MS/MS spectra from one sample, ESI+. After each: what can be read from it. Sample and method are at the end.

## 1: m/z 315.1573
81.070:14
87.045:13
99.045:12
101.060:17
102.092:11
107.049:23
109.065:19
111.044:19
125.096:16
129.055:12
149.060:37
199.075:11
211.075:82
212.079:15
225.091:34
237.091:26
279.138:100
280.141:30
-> Neutral losses: 2 H2O to 279.138. Fragments with one fitting formula: 129.055 C6H9O3+, 111.044 C6H7O2+, 109.065 C7H9O+, 107.049 C7H7O+, 102.092 C5H12NO+, 101.060 C5H9O2+, 99.045 C5H7O2+, 87.045 C4H7O2+, 81.070 C6H9+. No formula scored well. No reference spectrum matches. Retention time: 188 s.

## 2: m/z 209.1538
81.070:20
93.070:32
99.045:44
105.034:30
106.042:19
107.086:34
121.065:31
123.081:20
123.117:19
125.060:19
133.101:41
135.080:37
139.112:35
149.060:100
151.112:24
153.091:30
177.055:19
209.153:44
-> C13H21O2+; most likely C13H20O2 as [M+H]+. No structure assigned. Estimated probability 0.86. Retention time: 200 s.
Assigned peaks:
81.070 = C6H9+
93.070 = C7H9+
99.045 = C5H7O2+
105.034 = C7H5O+
106.042 = C7H6O+•
107.086 = C8H11+
121.065 = C8H9O+ (loss of C5H12O)
123.117 = C9H15+ (loss of C4H6O2)
125.060 = C7H9O2+ (loss of C6H12)
133.101 = C10H13+ (loss of C3H8O2)
135.080 = C9H11O+ (loss of C4H10O)
139.112 = C9H15O+ (loss of C4H6O)
151.112 = C10H15O+ (loss of C3H6O)
153.091 = C9H13O2+ (loss of C4H8)
209.153 = precursor

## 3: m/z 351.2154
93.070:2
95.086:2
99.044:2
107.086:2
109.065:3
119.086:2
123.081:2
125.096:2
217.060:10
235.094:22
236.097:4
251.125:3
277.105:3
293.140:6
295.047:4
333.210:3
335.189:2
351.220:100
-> Fragments with one fitting formula: 119.086 C9H11+, 109.065 C7H9O+, 107.086 C8H11+, 99.044 C5H7O2+, 95.086 C7H11+, 93.070 C7H9+. No formula scored well. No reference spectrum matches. Retention time: 185 s.

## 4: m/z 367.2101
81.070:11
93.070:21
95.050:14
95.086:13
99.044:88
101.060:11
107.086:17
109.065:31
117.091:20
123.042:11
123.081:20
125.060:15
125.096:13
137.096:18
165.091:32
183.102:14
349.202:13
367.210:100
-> Neutral losses: H2O to 349.202. Ranked ion formulas (unconfirmed): C20H31O6+, score 0.77; C18H32NaO6+, score 0.15. Assuming C20H31O6+: peaks explained: 349.202 C20H29O5+, 183.102 C10H15O3+, 165.091 C10H13O2+, 137.096 C9H13O+, 125.060 C7H9O2+, 117.091 C6H13O2+, 109.065 C7H9O+, 107.086 C8H11+, 101.060 C5H9O2+, 99.044 C5H7O2+, 95.086 C7H11+, 95.050 C6H7O+, 93.070 C7H9+, 81.070 C6H9+. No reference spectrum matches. Retention time: 199 s.

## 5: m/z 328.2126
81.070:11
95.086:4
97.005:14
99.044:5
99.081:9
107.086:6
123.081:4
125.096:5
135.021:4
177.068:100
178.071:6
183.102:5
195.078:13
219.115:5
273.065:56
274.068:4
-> Tentative composition C17H30NO5+. This scan alone may not settle the call. Much of the strong signal is not assigned to this ion. Retention time: 186 s.

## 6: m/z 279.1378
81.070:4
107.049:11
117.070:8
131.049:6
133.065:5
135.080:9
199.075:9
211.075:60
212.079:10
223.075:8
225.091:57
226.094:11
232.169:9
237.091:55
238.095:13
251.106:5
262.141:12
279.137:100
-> [M+H]+ of C19H18O2; a weak lead is Oc1ccc2cc1Oc1ccc(cc1)CCC=CC=CC2 or something close to it. Estimated probability 0.51. Retention time: 187 s.
Structure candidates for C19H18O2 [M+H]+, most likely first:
Oc1ccc2cc1Oc1ccc(cc1)CCC=CC=CC2 (41%)
Oc1ccc2cc1-c1cc(ccc1O)CCC=CC=CC2 (3%)
not listed (56%)
Assigned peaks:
81.070 = C6H9+
107.049 = C7H7O+
117.070 = C9H9+
131.049 = C9H7O+
133.065 = C9H9O+
135.080 = C9H11O+
199.075 = C13H11O2+ (loss of C6H8)
211.075 = C14H11O2+ (loss of C5H8)
223.075 = C15H11O2+ (loss of C4H8)
225.091 = C15H13O2+ (loss of C4H6)
237.091 = C16H13O2+ (loss of C3H6)
251.106 = C17H15O2+ (loss of C2H4)
279.137 = precursor

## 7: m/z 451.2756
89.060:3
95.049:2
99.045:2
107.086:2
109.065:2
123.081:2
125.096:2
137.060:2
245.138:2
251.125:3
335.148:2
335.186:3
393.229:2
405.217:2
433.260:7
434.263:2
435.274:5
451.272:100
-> Fragments with one fitting formula: 109.065 C7H9O+, 107.086 C8H11+, 99.045 C5H7O2+, 95.049 C6H7O+, 89.060 C4H9O2+. Possible markers: 89.060 (polyethylene glycol unit). No formula scored well. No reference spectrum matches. Retention time: 195 s.

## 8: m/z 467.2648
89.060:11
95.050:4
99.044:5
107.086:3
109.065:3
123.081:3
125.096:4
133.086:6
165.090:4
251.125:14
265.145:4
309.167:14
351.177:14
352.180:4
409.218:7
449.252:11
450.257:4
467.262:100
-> Fragments with one fitting formula: 109.065 C7H9O+, 107.086 C8H11+, 99.044 C5H7O2+, 95.050 C6H7O+, 89.060 C4H9O2+. Possible markers: 89.060 (polyethylene glycol unit). No formula scored well. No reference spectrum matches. Retention time: 195 s.

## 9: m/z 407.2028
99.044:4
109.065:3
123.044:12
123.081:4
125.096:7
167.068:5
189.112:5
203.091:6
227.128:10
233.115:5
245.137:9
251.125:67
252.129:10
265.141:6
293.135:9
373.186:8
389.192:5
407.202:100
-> Fragments with one fitting formula: 123.044 C7H7O2+, 109.065 C7H9O+, 99.044 C5H7O2+. Ranked ion formulas (unconfirmed): C20H32NaO7+, score 0.14. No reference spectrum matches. Retention time: 202 s.

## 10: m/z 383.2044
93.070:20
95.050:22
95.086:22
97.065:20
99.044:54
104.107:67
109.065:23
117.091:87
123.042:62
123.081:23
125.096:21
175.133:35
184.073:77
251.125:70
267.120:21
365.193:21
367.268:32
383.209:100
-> Fragments with one fitting formula: 117.091 C6H13O2+, 109.065 C7H9O+, 104.107 C5H14NO+, 99.044 C5H7O2+, 97.065 C6H9O+, 95.086 C7H11+, 95.050 C6H7O+, 93.070 C7H9+. Possible markers: 104.107 (choline). No formula scored well. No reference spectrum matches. Retention time: 191 s.

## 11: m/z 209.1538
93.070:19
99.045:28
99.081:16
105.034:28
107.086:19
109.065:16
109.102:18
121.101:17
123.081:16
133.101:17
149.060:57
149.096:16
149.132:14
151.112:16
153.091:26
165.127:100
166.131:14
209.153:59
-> C13H21O2+; most likely C13H20O2 as [M+H]+. No structure assigned. Estimated probability 0.86. Retention time: 189 s.
Assigned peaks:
93.070 = C7H9+
99.045 = C5H7O2+
99.081 = C6H11O+
105.034 = C7H5O+
107.086 = C8H11+
109.065 = C7H9O+
109.102 = C8H13+
121.101 = C9H13+ (loss of C4H8O2)
133.101 = C10H13+ (loss of C3H8O2)
149.096 = C10H13O+ (loss of C3H8O)
149.132 = C11H17+ (loss of C2H4O2)
151.112 = C10H15O+ (loss of C3H6O)
153.091 = C9H13O2+ (loss of C4H8)
165.127 = C11H17O+ (loss of C2H4O)
209.153 = precursor

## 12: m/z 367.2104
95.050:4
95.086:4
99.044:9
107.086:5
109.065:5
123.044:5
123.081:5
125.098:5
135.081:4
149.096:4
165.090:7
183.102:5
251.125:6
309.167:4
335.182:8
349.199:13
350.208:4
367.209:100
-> Fragments with one fitting formula: 149.096 C10H13O+, 135.081 C9H11O+, 109.065 C7H9O+, 107.086 C8H11+, 99.044 C5H7O2+, 95.086 C7H11+, 95.050 C6H7O+. No formula scored well. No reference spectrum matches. Retention time: 189 s.

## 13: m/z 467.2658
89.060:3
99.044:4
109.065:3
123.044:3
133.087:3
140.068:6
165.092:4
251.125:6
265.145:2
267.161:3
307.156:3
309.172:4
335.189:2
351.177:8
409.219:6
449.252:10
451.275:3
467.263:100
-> Fragments with one fitting formula: 165.092 C10H13O2+, 123.044 C7H7O2+, 109.065 C7H9O+, 99.044 C5H7O2+, 89.060 C4H9O2+. Possible markers: 89.060 (polyethylene glycol unit). No formula scored well. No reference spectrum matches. Retention time: 183 s.

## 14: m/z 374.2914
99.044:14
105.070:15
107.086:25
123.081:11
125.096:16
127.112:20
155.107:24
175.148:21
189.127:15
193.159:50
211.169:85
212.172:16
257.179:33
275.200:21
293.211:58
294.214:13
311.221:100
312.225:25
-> Tentative composition C20H40NO5+. This scan alone may not settle the call. Estimated probability 0.67. Retention time: 199 s.
Assigned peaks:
99.044 = C5H7O2+
105.070 = C8H9+
107.086 = C8H11+
127.112 = C8H15O+
155.107 = C9H15O2+
175.148 = C13H19+
189.127 = C13H17O+
193.159 = C13H21O+
211.169 = C13H23O2+
275.200 = C18H27O2+ (loss of C2H13NO3)
293.211 = C18H29O3+ (loss of C2H11NO2)
311.221 = C18H31O4+ (loss of C2H9NO)

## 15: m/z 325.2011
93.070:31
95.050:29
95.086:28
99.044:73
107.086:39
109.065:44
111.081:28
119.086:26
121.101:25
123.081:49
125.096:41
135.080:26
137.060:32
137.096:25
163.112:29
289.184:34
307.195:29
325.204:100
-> Ranked ion formulas (unconfirmed): C18H29O5+, score 0.76. Assuming C18H29O5+: peaks explained: 163.112 C11H15O+, 137.096 C9H13O+, 137.060 C8H9O2+, 135.080 C9H11O+, 121.101 C9H13+, 119.086 C9H11+, 111.081 C7H11O+, 109.065 C7H9O+, 107.086 C8H11+, 99.044 C5H7O2+, 95.086 C7H11+, 95.050 C6H7O+, 93.070 C7H9+. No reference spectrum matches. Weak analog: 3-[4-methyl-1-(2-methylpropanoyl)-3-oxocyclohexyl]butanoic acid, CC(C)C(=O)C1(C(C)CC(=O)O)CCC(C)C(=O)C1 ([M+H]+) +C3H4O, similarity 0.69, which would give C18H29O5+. Retention time: 186 s.

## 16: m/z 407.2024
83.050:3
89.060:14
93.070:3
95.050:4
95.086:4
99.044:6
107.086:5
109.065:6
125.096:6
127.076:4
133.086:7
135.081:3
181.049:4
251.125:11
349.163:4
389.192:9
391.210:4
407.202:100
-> C20H32NaO7+; most likely C20H32O7 as [M+Na]+. No structure assigned. Estimated probability 0.88. Retention time: 184 s.
Assigned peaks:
83.050 = C5H7O+
89.060 = C4H9O2+
93.070 = C7H9+
95.050 = C6H7O+
95.086 = C7H11+
99.044 = C5H7O2+
107.086 = C8H11+
109.065 = C7H9O+
127.076 = C7H11O2+
133.086 = C6H13O3+
135.081 = C9H11O+
181.049 = C9H9O4+
251.125 = C12H20NaO4+
349.163 = C17H26NaO6+ (loss of C3H6O)
389.192 = C20H30NaO6+ (loss of H2O)
407.202 = precursor

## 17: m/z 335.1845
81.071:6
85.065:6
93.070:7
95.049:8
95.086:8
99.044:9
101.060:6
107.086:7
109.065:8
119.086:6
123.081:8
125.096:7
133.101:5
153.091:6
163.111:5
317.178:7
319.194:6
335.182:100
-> Tentative composition C17H28NaO5+. This scan alone may not settle the call. Estimated probability 0.56. Retention time: 193 s.
Assigned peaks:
81.071 = C6H9+
85.065 = C5H9O+
93.070 = C7H9+
95.049 = C6H7O+
95.086 = C7H11+
99.044 = C5H7O2+
101.060 = C5H9O2+
107.086 = C8H11+
109.065 = C7H9O+
119.086 = C9H11+
133.101 = C10H13+
153.091 = C9H13O2+
163.111 = C11H15O+
335.182 = precursor

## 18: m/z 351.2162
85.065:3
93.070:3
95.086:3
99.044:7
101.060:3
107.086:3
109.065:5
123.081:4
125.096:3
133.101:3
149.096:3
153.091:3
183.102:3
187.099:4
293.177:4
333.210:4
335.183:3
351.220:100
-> Fragments with one fitting formula: 133.101 C10H13+, 109.065 C7H9O+, 107.086 C8H11+, 101.060 C5H9O2+, 99.044 C5H7O2+, 95.086 C7H11+, 93.070 C7H9+, 85.065 C5H9O+. No formula scored well. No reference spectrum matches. Retention time: 191 s.

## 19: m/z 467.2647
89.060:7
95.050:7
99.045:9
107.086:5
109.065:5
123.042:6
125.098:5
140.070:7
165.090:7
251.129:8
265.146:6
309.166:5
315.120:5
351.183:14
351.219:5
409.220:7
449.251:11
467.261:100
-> Fragments with one fitting formula: 109.065 C7H9O+, 107.086 C8H11+, 99.045 C5H7O2+, 95.050 C6H7O+, 89.060 C4H9O2+. Possible markers: 89.060 (polyethylene glycol unit). No formula scored well. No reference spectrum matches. Retention time: 201 s.

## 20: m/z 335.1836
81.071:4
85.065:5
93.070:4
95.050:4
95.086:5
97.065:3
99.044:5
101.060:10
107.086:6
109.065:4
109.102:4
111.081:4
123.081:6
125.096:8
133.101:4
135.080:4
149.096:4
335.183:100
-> Tentative composition C17H28NaO5+. This scan alone may not settle the call. Estimated probability 0.81. Retention time: 202 s.
Assigned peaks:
81.071 = C6H9+
85.065 = C5H9O+
93.070 = C7H9+
95.050 = C6H7O+
95.086 = C7H11+
97.065 = C6H9O+
99.044 = C5H7O2+
101.060 = C5H9O2+
107.086 = C8H11+
109.065 = C7H9O+
109.102 = C8H13+
111.081 = C7H11O+
133.101 = C10H13+
135.080 = C9H11O+
149.096 = C10H13O+
335.183 = precursor

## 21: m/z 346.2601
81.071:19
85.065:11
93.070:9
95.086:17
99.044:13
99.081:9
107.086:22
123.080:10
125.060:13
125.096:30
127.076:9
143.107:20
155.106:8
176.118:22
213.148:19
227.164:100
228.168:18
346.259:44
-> Tentative composition C18H36NO5+. This scan alone may not settle the call. Estimated probability 0.54. Retention time: 184 s.
Assigned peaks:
81.071 = C6H9+
85.065 = C5H9O+
93.070 = C7H9+
95.086 = C7H11+
99.044 = C5H7O2+
99.081 = C6H11O+
107.086 = C8H11+
125.060 = C7H9O2+
127.076 = C7H11O2+
143.107 = C8H15O2+
155.106 = C9H15O2+
213.148 = C12H21O3+
227.164 = C13H23O3+
346.259 = precursor

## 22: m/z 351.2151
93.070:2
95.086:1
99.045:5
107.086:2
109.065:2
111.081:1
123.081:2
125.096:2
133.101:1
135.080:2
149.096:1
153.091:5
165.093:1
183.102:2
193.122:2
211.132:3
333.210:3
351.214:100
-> Fragments with one fitting formula: 133.101 C10H13+, 111.081 C7H11O+, 109.065 C7H9O+, 107.086 C8H11+, 99.045 C5H7O2+, 95.086 C7H11+, 93.070 C7H9+. Ranked ion formulas (unconfirmed): C20H31O5+, score 0.38. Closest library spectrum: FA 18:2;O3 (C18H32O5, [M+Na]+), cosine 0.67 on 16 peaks; too weak to name it. Retention time: 197 s.

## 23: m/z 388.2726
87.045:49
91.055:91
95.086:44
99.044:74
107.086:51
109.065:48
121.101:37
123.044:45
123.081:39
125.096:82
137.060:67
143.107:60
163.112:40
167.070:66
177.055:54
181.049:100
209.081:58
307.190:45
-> Fragments with one fitting formula: 143.107 C8H15O2+, 123.044 C7H7O2+, 121.101 C9H13+, 109.065 C7H9O+, 107.086 C8H11+, 99.044 C5H7O2+, 95.086 C7H11+, 91.055 C7H7+, 87.045 C4H7O2+. Possible markers: 91.055 (benzyl or tropylium). No formula scored well. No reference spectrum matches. Retention time: 201 s.

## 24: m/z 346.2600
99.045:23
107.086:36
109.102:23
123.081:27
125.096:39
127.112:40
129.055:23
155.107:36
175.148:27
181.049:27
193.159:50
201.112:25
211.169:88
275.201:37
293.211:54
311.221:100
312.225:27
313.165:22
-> C18H36NO5+; most likely C18H32O5 as [M+NH4]+. No structure assigned. Estimated probability 0.88. Retention time: 202 s.
Assigned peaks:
99.045 = C5H7O2+
107.086 = C8H11+
109.102 = C8H13+
127.112 = C8H15O+
129.055 = C6H9O3+
155.107 = C9H15O2+
175.148 = C13H19+
201.112 = C10H17O4+
211.169 = C13H23O2+
275.201 = C18H27O2+ (loss of H9NO3)
293.211 = C18H29O3+ (loss of 2 H2O + NH3)
311.221 = C18H31O4+ (loss of H2O + NH3)

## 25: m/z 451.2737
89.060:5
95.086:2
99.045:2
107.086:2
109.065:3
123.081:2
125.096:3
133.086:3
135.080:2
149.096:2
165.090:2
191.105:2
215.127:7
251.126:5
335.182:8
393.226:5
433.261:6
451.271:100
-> Fragments with one fitting formula: 109.065 C7H9O+, 107.086 C8H11+, 99.045 C5H7O2+, 95.086 C7H11+, 89.060 C4H9O2+. Possible markers: 89.060 (polyethylene glycol unit). No formula scored well. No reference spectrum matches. Retention time: 201 s.

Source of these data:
Listed for the study as a whole: Homo sapiens, environmental samples
Instrument: Orbitrap (Q-Exactive)
Study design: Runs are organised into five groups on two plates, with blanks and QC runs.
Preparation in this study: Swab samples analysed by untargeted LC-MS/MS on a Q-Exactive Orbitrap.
Material: swab
Accession: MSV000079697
